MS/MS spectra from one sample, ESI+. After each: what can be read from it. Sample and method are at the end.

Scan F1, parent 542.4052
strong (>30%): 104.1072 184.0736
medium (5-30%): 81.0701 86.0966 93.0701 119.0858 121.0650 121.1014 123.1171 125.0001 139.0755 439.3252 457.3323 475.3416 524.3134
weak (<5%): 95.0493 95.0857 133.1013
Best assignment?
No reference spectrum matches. No confident formula. Fragments with one fitting formula: 139.0755 C8H11O2+, 123.1171 C9H15+, 121.1014 C9H13+, 121.0650 C8H9O+, 119.0858 C9H11+, 104.1072 C5H14NO+, 93.0701 C7H9+, 86.0966 C5H12N+, 81.0701 C6H9+. It comes off at 9.6 min.

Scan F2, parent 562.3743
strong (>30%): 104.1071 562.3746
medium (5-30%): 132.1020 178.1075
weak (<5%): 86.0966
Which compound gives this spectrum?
Tentatively LDGCC 22:6, CCC=CCC=CCC=CCC=CCC=CCC=CCCC(=O)OCC(O)COC(OCC[N+](C)(C)C)C(=O)[O-] or a related isomer (C32H51NO7, [M+H]+). Class: Glycerolipids. It comes off at 9.7 min.
Possible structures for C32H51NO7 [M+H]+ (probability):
LDGCC 22:6, CCC=CCC=CCC=CCC=CCC=CCC=CCCC(=O)OCC(O)COC(OCC[N+](C)(C)C)C(=O)[O-], p=67%
CCC=CCC=CCC=CCC=CCC=CCC=CCCC(=O)OC(CO)COC(OCC[N+](C)(C)C)C(=O)[O-] (in silico), p=3%
other, p=30%
Annotated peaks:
m/z 562.3746 C32H52NO7+ (precursor)
m/z 178.1075 C7H16NO4+
m/z 132.1020 C6H14NO2+
m/z 104.1071 C5H14NO+
m/z 86.0966 C5H12N+

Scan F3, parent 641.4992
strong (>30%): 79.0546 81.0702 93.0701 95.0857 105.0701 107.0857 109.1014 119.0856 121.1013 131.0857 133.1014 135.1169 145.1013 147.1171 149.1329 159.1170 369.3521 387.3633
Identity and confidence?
C37H69O8+; most likely C37H68O8 as [M+H]+. No structure assigned. It comes off at 9.9 min.
Annotated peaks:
m/z 387.3633 C27H47O+
m/z 159.1170 C12H15+
m/z 149.1329 C11H17+
m/z 147.1171 C11H15+
m/z 135.1169 C10H15+
m/z 131.0857 C10H11+
m/z 121.1013 C9H13+
m/z 119.0856 C9H11+
m/z 109.1014 C8H13+
m/z 107.0857 C8H11+
m/z 105.0701 C8H9+
m/z 95.0857 C7H11+
m/z 93.0701 C7H9+
m/z 81.0702 C6H9+
m/z 79.0546 C6H7+

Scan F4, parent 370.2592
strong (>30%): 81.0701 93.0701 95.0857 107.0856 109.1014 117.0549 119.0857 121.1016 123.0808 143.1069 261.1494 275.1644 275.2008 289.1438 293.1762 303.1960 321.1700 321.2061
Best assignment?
C20H36NO5+; most likely C20H32O5 as [M+NH4]+. No structure assigned. It comes off at 9.9 min.
Annotated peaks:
m/z 321.2061 C19H29O4+ (loss of CH7NO)
m/z 303.1960 C19H27O3+ (loss of CH9NO2)
m/z 275.2008 C18H27O2+ (loss of C2H9NO3)
m/z 275.1644 C17H23O3+ (loss of C3H13NO2)
m/z 143.1069 C8H15O2+
m/z 123.0808 C8H11O+
m/z 121.1016 C9H13+
m/z 119.0857 C9H11+
m/z 117.0549 C5H9O3+
m/z 109.1014 C8H13+
m/z 107.0856 C8H11+
m/z 95.0857 C7H11+
m/z 93.0701 C7H9+
m/z 81.0701 C6H9+

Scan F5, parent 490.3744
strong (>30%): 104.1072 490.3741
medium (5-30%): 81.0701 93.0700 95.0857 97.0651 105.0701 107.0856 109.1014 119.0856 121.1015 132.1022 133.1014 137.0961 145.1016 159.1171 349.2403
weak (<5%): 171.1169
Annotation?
Tentatively LDGCC 16:0, CCCCCCCCCCCCCCCC(=O)OCC(O)COC(OCC[N+](C)(C)C)C(=O)[O-] or a related isomer (C26H51NO7, [M+H]+). A better scan would help confirm this. It comes off at 9.9 min.
Possible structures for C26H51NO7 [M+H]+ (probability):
LDGCC 16:0, CCCCCCCCCCCCCCCC(=O)OCC(O)COC(OCC[N+](C)(C)C)C(=O)[O-], p=64%
other, p=36%
Annotated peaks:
m/z 490.3741 C26H52NO7+ (precursor)
m/z 171.1169 C13H15+
m/z 159.1171 C12H15+
m/z 137.0961 C9H13O+
m/z 132.1022 C6H14NO2+
m/z 121.1015 C9H13+
m/z 119.0856 C9H11+
m/z 109.1014 C8H13+
m/z 107.0856 C8H11+
m/z 105.0701 C8H9+
m/z 104.1072 C5H14NO+
m/z 97.0651 C6H9O+
m/z 95.0857 C7H11+
m/z 93.0700 C7H9+
m/z 81.0701 C6H9+

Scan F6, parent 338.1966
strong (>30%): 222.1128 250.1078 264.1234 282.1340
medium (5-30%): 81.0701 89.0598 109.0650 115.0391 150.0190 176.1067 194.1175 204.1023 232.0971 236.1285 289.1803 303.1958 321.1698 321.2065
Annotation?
C18H28NO5+; most likely C18H27NO5 as [M+H]+. No structure assigned. It comes off at 10.0 min.
Annotated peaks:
m/z 321.1698 C18H25O5+ (loss of NH3)
m/z 282.1340 C14H20NO5+ (loss of C4H8)
m/z 264.1234 C14H18NO4+ (loss of C4H10O)
m/z 250.1078 C13H16NO4+ (loss of C5H12O)
m/z 236.1285 C13H18NO3+ (loss of C5H10O2)
m/z 222.1128 C12H16NO3+ (loss of C6H12O2)
m/z 204.1023 C12H14NO2+ (loss of C6H14O3)
m/z 194.1175 C11H16NO2+ (loss of C7H12O3)
m/z 176.1067 C11H14NO+ (loss of C7H14O4)
m/z 150.0190 C7H4NO3+ (loss of C11H24O2)
m/z 115.0391 C5H7O3+
m/z 109.0650 C7H9O+
m/z 81.0701 C6H9+

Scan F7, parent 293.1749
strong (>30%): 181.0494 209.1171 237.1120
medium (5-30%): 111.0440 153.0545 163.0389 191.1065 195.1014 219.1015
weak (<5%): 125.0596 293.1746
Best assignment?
C17H25O4+; most likely C17H24O4 as [M+H]+. No structure assigned. It comes off at 10.0 min.
Annotated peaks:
m/z 293.1746 C17H25O4+ (precursor)
m/z 237.1120 C13H17O4+ (loss of C4H8)
m/z 219.1015 C13H15O3+ (loss of C4H10O)
m/z 209.1171 C12H17O3+ (loss of C5H8O)
m/z 195.1014 C11H15O3+ (loss of C6H10O)
m/z 191.1065 C12H15O2+ (loss of C5H10O2)
m/z 181.0494 C9H9O4+ (loss of C8H16)
m/z 163.0389 C9H7O3+ (loss of C8H18O)
m/z 153.0545 C8H9O3+ (loss of C9H16O)
m/z 111.0440 C6H7O2+ (loss of C11H18O2)

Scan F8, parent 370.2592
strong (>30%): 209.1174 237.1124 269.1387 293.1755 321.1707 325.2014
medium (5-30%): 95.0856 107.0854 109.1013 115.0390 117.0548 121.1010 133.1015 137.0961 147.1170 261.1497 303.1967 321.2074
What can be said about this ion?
C20H36NO5+; most likely C20H32O5 as [M+NH4]+. No structure assigned. A better scan would help confirm this. It comes off at 10.1 min.
Annotated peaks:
m/z 325.2014 C18H29O5+ (loss of C2H7N)
m/z 321.2074 C19H29O4+ (loss of CH7NO)
m/z 303.1967 C19H27O3+ (loss of CH9NO2)
m/z 293.1755 C17H25O4+ (loss of C3H11NO)
m/z 269.1387 C14H21O5+ (loss of C6H15N)
m/z 209.1174 C12H17O3+ (loss of C8H19NO2)
m/z 147.1170 C11H15+
m/z 137.0961 C9H13O+
m/z 121.1010 C9H13+
m/z 117.0548 C5H9O3+
m/z 115.0390 C5H7O3+
m/z 109.1013 C8H13+
m/z 107.0854 C8H11+
m/z 95.0856 C7H11+

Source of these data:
Source given for the study: Ocean Environmental Samples
Instrument: Q Exactive
Method: Q Exactive LC-MS
Title: 220420 PlumesBlooms EnvMetabOrbi
